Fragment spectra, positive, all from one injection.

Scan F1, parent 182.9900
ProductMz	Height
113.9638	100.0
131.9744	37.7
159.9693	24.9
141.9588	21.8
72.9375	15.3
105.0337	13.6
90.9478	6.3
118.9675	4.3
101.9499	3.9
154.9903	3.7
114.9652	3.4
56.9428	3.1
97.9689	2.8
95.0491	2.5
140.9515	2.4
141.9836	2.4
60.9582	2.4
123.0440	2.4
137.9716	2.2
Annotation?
Reads as inorganic or metal-containing ion. Estimated probability 0.80. RT = 4.3 min

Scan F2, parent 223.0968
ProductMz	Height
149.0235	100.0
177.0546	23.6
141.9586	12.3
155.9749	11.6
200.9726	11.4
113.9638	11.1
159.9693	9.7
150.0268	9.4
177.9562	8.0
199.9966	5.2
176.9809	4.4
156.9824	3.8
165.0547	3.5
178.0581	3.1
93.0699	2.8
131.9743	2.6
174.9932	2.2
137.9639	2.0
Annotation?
[M+H]+ of C12H14O4; best candidate, uncertain: Diethyl phthalate, CCOC(=O)c1ccccc1C(=O)OCC. Likely class: Benzene and substituted derivatives. Estimated probability 0.66. RT = 4.4 min.
Candidates for C12H14O4 [M+H]+, with the chance of each: 0.66 Diethyl phthalate, CCOC(=O)c1ccccc1C(=O)OCC; 0.34 other
Annotated peaks: 177.0546 = C10H9O3+; 149.0235 = C8H5O3+

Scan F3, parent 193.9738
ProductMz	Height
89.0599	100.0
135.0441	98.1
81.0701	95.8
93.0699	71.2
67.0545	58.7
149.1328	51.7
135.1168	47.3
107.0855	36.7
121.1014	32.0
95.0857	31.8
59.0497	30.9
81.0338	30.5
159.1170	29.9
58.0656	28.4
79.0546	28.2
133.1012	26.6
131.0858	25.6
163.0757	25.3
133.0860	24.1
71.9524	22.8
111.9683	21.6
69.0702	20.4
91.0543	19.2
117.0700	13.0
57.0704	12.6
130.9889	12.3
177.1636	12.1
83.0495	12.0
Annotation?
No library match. No formula scored well. RT = 4.2 min

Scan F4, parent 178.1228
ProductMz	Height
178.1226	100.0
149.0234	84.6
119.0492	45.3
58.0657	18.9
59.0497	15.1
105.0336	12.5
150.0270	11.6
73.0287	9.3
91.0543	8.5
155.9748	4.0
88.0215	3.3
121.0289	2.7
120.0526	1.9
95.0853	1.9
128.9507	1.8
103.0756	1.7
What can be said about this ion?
Composition C11H16NO+; not identified further. RT = 4.4 min

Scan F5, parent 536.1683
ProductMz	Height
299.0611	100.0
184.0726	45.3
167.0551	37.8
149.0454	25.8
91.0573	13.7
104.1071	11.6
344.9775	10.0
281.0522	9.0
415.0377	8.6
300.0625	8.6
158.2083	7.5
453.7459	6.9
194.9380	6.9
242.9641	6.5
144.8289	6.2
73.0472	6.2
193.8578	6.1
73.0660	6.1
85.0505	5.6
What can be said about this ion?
Reads as siloxane background ion. Estimated probability 0.95. RT = 4.5 min

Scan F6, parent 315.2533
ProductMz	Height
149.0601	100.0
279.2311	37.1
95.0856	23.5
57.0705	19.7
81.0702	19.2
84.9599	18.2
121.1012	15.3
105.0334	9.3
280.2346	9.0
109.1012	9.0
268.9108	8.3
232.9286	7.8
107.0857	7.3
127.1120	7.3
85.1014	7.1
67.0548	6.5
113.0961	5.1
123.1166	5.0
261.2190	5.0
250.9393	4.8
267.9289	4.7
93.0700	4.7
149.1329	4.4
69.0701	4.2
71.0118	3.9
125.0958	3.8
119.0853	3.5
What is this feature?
Composition C18H35O4+; not identified further. RT = 4.4 min

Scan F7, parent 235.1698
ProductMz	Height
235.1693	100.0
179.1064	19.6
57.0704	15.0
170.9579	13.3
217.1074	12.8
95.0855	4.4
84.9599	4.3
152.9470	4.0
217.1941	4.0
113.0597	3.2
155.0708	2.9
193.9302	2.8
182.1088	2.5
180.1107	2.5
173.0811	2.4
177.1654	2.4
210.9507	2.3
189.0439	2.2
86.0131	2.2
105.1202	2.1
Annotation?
[M+H]+ of C15H22O2, probably 3,5-Ditert-butyl-4-hydroxybenzaldehyde, CC(C)(C)c1cc(C=O)cc(C(C)(C)C)c1O. RT = 4.4 min

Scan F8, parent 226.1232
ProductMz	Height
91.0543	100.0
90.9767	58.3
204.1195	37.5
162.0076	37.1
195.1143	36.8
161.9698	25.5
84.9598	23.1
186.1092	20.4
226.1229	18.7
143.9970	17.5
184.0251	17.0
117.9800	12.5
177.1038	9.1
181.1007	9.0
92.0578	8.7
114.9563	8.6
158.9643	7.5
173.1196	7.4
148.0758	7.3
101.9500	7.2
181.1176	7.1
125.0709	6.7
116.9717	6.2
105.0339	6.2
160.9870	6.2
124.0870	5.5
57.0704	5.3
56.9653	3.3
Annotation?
Composition C15H16NO+; not identified further. Much of the strong signal is not assigned to this ion. RT = 4.4 min

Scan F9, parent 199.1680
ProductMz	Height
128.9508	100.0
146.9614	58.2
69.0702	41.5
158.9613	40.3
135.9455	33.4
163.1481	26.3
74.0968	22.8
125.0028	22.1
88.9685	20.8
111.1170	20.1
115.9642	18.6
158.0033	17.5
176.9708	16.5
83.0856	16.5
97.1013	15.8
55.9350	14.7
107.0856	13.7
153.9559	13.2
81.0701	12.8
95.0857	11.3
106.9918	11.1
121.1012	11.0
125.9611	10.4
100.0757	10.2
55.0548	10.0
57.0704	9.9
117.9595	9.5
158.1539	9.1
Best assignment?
Likely formula C12H22O2 ([M+H]+, ion C12H23O2+). Much of the strong signal is not assigned to this ion. RT = 4.4 min

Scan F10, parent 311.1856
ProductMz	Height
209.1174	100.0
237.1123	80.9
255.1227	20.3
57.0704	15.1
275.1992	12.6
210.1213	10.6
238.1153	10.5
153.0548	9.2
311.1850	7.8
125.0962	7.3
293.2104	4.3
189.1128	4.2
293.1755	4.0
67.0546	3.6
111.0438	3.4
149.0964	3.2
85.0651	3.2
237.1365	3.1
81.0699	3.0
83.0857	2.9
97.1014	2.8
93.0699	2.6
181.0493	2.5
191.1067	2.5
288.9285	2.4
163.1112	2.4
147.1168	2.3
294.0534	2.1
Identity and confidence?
Likely formula C17H26O5 ([M+H]+, ion C17H27O5+). Estimated probability 0.80. RT = 4.5 min.
Annotated peaks: 311.1850 = precursor; 293.1755 = C17H25O4+; 255.1227 = C13H19O5+; 237.1123 = C13H17O4+; 209.1174 = C12H17O3+; 189.1128 = C9H17O4+; 153.0548 = C8H9O3+; 125.0962 = C8H13O+; 57.0704 = C4H9+

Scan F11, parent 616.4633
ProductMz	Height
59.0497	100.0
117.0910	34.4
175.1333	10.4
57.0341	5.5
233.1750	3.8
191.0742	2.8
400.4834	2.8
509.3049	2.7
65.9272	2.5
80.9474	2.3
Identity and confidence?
[M+NH4]+ of C30H62O11, probably PPG (10), CC(O)COC(C)COC(C)COC(C)COC(C)COC(C)COC(C)COC(C)COC(C)COC(C)CO. Likely class: Organooxygen compounds. Estimated probability 0.81. RT = 4.5 min.
Candidates for C30H62O11 [M+NH4]+, with the chance of each: 0.81 PPG (10), CC(O)COC(C)COC(C)COC(C)COC(C)COC(C)COC(C)COC(C)COC(C)COC(C)CO; 0.06 CC(O)COC(C)COC(C)COC(C)COC(C)COCC(C)OCC(C)OCC(C)OCC(C)OCC(C)O; 0.13 other
Annotated peaks: 175.1333 = C9H19O3+; 117.0910 = C6H13O2+; 59.0497 = C3H7O+; 57.0341 = C3H5O+

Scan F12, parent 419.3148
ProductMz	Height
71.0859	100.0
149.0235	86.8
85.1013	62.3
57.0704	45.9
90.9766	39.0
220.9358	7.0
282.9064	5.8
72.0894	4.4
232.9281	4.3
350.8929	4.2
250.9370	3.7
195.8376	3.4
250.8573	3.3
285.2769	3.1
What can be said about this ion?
Likely formula C26H42O4 ([M+H]+, ion C26H43O4+). Likely class: Benzene and substituted derivatives. Estimated probability 0.96. RT = 4.3 min.
Candidates for C26H42O4 [M+H]+, with the chance of each: 0.30 Diisononyl phthalate, CC(C)CCCCCCOC(=O)c1ccccc1C(=O)OCCCCCCC(C)C; 0.05 Bis(3,5,5-trimethylhexyl) phthalate, CC(CCOC(=O)c1ccccc1C(=O)OCCC(C)CC(C)(C)C)CC(C)(C)C; 0.03 bis(2,4-dimethylheptyl) benzene-1,2-dicarboxylate, CCCC(C)CC(C)COC(=O)c1ccccc1C(=O)OCC(C)CC(C)CCC; 0.62 other
Annotated peaks: 149.0235 = C8H5O3+; 85.1013 = C6H13+; 71.0859 = C5H11+; 57.0704 = C4H9+

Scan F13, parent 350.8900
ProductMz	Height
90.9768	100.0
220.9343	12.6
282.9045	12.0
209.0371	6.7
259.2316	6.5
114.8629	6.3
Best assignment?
Reads as inorganic or metal-containing ion. Estimated probability 0.80. RT = 4.3 min

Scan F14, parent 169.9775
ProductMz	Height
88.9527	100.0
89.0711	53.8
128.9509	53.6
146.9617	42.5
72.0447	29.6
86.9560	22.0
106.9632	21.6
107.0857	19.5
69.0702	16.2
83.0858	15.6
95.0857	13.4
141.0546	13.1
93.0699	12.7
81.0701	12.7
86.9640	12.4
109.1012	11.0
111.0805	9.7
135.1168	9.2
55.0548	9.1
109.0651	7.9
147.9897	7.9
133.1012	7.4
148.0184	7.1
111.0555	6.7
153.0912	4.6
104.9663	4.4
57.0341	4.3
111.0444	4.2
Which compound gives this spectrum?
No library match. No formula scored well. RT = 4.5 min

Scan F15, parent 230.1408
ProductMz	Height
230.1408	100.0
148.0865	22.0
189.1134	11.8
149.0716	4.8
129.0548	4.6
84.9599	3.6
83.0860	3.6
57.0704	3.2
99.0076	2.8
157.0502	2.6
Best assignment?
Tentative composition C12H16N5+. Estimated probability 0.61. RT = 4.3 min.
Annotated peaks: 230.1408 = precursor; 189.1134 = C10H13N4+; 157.0502 = C8H5N4+; 148.0865 = C8H10N3+; 83.0860 = C6H11+; 57.0704 = C4H9+

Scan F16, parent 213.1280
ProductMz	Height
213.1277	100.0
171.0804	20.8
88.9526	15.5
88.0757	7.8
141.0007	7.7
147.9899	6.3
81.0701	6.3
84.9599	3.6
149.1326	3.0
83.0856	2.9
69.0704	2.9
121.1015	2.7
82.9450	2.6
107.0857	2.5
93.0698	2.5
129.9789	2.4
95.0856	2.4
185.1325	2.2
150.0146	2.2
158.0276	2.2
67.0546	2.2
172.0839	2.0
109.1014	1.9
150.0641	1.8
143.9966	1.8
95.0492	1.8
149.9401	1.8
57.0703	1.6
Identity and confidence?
Tentative composition C15H17O+. Another ion of the same compound would help confirm this. RT = 4.2 min

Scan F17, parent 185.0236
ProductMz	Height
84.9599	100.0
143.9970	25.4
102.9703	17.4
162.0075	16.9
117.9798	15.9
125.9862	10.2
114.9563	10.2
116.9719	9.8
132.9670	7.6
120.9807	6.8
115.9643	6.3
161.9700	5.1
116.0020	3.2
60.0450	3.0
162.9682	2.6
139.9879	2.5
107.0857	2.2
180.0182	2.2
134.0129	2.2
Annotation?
Reads as calcium adduct ion (CaC5H9N2O3+). Estimated probability 0.93. RT = 4.6 min

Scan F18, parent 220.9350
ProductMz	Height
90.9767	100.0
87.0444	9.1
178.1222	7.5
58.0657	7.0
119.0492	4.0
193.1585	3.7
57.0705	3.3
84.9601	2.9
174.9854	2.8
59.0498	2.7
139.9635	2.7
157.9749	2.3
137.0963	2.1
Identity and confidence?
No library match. No formula scored well. RT = 4.4 min

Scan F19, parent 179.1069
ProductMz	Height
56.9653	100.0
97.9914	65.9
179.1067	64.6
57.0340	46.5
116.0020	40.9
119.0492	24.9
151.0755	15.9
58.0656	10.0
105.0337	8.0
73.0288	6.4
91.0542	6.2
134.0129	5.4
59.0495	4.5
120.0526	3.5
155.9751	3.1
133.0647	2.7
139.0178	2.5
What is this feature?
Composition C11H15O2+; not identified further. A better scan would help confirm this. Much of the strong signal is not assigned to this ion. RT = 4.4 min

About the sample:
Acquired on: Q Exactive
Sample: treatment: control diet; material: food; run type: medium control
Project: ONR RatStudy
